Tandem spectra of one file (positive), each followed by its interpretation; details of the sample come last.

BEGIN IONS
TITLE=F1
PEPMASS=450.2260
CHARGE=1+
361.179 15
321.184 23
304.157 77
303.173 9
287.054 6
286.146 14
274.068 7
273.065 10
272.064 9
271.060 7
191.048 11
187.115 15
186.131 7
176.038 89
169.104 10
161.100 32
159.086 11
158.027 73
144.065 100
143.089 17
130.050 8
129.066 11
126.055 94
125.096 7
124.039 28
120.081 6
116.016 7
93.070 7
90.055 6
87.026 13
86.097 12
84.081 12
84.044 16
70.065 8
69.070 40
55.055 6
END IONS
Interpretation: Ion C19H36N3O7S+, likely [M+H]+ of C19H35N3O7S; structure open. (p = 0.78). RT = 198 s.
Peak assignments: 361.179 C16H29N2O5S+ loss of C3H7NO2 | 321.184 C14H29N2O4S+ | 304.157 C14H26NO4S+ | 303.173 C14H27N2O3S+ | 286.146 C14H24NO3S+ | 271.060 C7H15N2O7S+ | 187.115 C10H19OS+ | 186.131 C10H20NS+ | 176.038 C6H10NO3S+ | 169.104 C10H17S+ | 161.100 C8H17OS+ | 158.027 C6H8NO2S+ | 144.065 C6H10NO3+ | 143.089 C8H15S+ | 130.050 C5H8NO3+ | 129.066 C5H9N2O2+ | 126.055 C6H8NO2+ | 125.096 C8H13O+ | 124.039 C6H6NO2+ | 120.081 C8H10N+ | 116.016 C4H6NOS+ | 93.070 C7H9+ | 90.055 C3H8NO2+ | 87.026 C4H7S+ | 86.097 C5H12N+ | 84.081 C5H10N+ | 84.044 C4H6NO+ | 70.065 C4H8N+ | 69.070 C5H9+ | 55.055 C4H7+

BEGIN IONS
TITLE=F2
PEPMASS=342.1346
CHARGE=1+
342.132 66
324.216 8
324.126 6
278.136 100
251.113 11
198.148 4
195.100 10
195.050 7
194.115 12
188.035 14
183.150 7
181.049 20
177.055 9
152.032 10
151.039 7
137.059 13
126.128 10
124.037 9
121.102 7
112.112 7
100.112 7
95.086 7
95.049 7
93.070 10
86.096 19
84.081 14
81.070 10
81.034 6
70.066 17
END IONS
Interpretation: Fragments with one fitting formula: 126.128 C8H16N+, 121.102 C9H13+, 112.112 C7H14N+, 100.112 C6H14N+, 95.086 C7H11+, 95.049 C6H7O+, 93.070 C7H9+, 86.096 C5H12N+, 84.081 C5H10N+, 81.070 C6H9+, 81.034 C5H5O+, 70.066 C4H8N+. Possible markers: 86.096 (leucine or isoleucine immonium), 70.066 (proline immonium). Ranked ion formulas (unconfirmed): C14H25NNaO5S+ (score 0.27, explains 93%). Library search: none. RT = 198 s

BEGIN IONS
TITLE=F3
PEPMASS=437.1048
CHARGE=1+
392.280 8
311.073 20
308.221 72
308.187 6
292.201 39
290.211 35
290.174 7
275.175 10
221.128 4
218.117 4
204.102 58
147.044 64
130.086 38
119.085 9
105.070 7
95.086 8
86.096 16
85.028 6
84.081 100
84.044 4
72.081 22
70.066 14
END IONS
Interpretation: Fragments with one fitting formula: 130.086 C6H12NO2+, 119.085 C9H11+, 105.070 C8H9+, 95.086 C7H11+, 86.096 C5H12N+, 85.028 C4H5O2+, 84.081 C5H10N+, 72.081 C4H10N+, 70.066 C4H8N+. Possible markers: 84.081 (lysine or pipecolate immonium). Formula: undetermined. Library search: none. RT = 197 s

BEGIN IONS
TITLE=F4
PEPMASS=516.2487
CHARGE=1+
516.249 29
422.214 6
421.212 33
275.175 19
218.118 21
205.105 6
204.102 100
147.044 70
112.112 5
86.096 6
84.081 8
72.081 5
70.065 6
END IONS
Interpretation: Fragments with one fitting formula: 86.096 C5H12N+, 84.081 C5H10N+, 72.081 C4H10N+, 70.065 C4H8N+. Ranked ion formulas (unconfirmed): C30H34N3O5+ (score 0.27, explains 92%). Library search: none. RT = 197 s

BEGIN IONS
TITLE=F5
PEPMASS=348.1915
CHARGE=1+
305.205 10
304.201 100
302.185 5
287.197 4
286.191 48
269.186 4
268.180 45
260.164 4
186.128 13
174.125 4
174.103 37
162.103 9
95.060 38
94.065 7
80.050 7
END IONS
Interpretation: Neutral losses: CO2 to 304.201. Ranked ion formulas (unconfirmed): C18H26N3O4+ (score 0.89, explains 90%). The first would be C18H25N3O4 as [M+H]+. Under C18H26N3O4+: fragment formulas: 304.201 C17H26N3O2+, 302.185 C17H24N3O2+, 286.191 C17H24N3O+, 268.180 C17H22N3+, 260.164 C16H22NO2+, 186.128 C13H16N+, 174.103 C10H12N3+, 162.103 C9H12N3+, 95.060 C5H7N2+, 94.065 C6H8N+, 80.050 C5H6N+. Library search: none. RT = 197 s

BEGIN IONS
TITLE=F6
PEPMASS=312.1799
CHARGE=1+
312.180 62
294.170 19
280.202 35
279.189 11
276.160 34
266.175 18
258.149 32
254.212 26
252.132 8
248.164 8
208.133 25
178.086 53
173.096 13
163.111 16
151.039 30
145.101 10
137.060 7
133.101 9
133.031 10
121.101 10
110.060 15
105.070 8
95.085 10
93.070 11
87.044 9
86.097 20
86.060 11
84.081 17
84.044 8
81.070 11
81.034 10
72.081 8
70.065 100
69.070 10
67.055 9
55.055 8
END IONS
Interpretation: Best ion formula, uncertain: C16H26NO5+. (p = 0.89). RT = 199 s.
Peak assignments: 312.180 C16H26NO5+ precursor | 294.170 C16H24NO4+ loss of H2O | 276.160 C16H22NO3+ loss of 2 H2O | 266.175 C15H24NO3+ loss of CH2O2 | 258.149 C16H20NO2+ loss of 3 H2O | 248.164 C15H22NO2+ loss of CH2O2 + H2O | 208.133 C12H18NO2+ | 178.086 C10H12NO2+ | 163.111 C11H15O+ | 151.039 C8H7O3+ | 145.101 C11H13+ | 137.060 C8H9O2+ | 133.101 C10H13+ | 121.101 C9H13+ | 110.060 C6H8NO+ | 105.070 C8H9+ | 95.085 C7H11+ | 93.070 C7H9+ | 87.044 C4H7O2+ | 86.097 C5H12N+ | 86.060 C4H8NO+ | 84.081 C5H10N+ | 84.044 C4H6NO+ | 81.070 C6H9+ | 81.034 C5H5O+ | 72.081 C4H10N+ | 70.065 C4H8N+ | 69.070 C5H9+ | 67.055 C5H7+ | 55.055 C4H7+

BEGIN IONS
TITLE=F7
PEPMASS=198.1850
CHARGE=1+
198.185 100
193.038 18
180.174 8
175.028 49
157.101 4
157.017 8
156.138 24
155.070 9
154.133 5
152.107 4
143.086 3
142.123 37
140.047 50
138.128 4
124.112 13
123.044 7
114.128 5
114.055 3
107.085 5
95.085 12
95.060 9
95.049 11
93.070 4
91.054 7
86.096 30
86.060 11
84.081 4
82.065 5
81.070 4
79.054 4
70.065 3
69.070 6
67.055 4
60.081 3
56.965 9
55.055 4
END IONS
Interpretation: Best ion formula, uncertain: C12H24NO+. This spectrum alone may not be enough to confirm it. (p = 0.70). RT = 197 s.
Peak assignments: 198.185 C12H24NO+ precursor | 180.174 C12H22N+ loss of H2O | 156.138 C9H18NO+ loss of C3H6 | 142.123 C8H16NO+ loss of C4H8 | 138.128 C9H16N+ loss of C3H8O | 124.112 C8H14N+ loss of C4H10O | 114.128 C7H16N+ loss of C5H8O | 107.085 C8H11+ loss of C4H13NO | 95.085 C7H11+ | 95.049 C6H7O+ | 93.070 C7H9+ | 91.054 C7H7+ | 86.096 C5H12N+ | 86.060 C4H8NO+ | 84.081 C5H10N+ | 82.065 C5H8N+ | 81.070 C6H9+ | 79.054 C6H7+ | 70.065 C4H8N+ | 69.070 C5H9+ | 67.055 C5H7+ | 60.081 C3H10N+ | 55.055 C4H7+
Ranked candidates: 25% Azacyclotridecan-2-one, O=C1CCCCCCCCCCCN1 as [M+H]+ | 5% 5-aminododecanoic acid, CCCCCCCC(N)CCCC(=O)O as [M+H-H2O]+ | 3% CCCCCCCCC(CN)CC(=O)O as [M+H-H2O]+ (in silico) | 67% not listed

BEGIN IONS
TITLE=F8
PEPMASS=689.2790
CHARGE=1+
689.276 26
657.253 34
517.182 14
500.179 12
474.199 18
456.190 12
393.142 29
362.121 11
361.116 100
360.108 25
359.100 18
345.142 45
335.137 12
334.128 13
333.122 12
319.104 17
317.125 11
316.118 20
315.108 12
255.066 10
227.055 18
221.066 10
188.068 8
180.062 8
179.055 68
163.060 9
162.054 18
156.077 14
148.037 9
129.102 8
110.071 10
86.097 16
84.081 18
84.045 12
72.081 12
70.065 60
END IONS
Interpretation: Best ion formula, uncertain: C34H42N4NaO10+. (p = 0.59). RT = 197 s.
Peak assignments: 689.276 C34H42N4NaO10+ precursor | 657.253 C33H38N4NaO9+ loss of CH4O | 500.179 C26H27N3NaO6+ | 474.199 C25H29N3NaO5+ | 360.108 C18H18NO7+ | 335.137 C18H20N2NaO3+ | 334.128 C17H20NO6+ | 316.118 C17H18NO5+ | 221.066 C8H13O7+ | 188.068 C9H11NNaO2+ | 162.054 C7H6N4O+• | 156.077 C6H10N3O2+ | 148.037 C6H7NNaO2+ | 129.102 C6H13N2O+ | 110.071 C5H8N3+ | 86.097 C5H12N+ | 84.081 C5H10N+ | 84.045 C4H6NO+ | 72.081 C4H10N+ | 70.065 C4H8N+
Ranked candidates for C34H42N4O10 [M+Na]+: 14% COC(=O)C1C(=O)c2c([nH]c(CC3NC(=O)C(C)=C3CCO)c2C)C1c1[nH]c(CC2NC(=O)C(C(O)CO)=C2C)c(C)c1CCC(=O)O (in silico) | 86% not listed

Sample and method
Source given for the study: C57BL/6N
Mass spectrometer: Q Exactive
Run details: time: post stress; method: C18 reverse phase, positive mode, Q Exactive; material: control food; latitude and longitude as deposited: 42.06 N, 87.67 W; extract: methanol-water (1:1)
Data set: ONR Primary - Stool
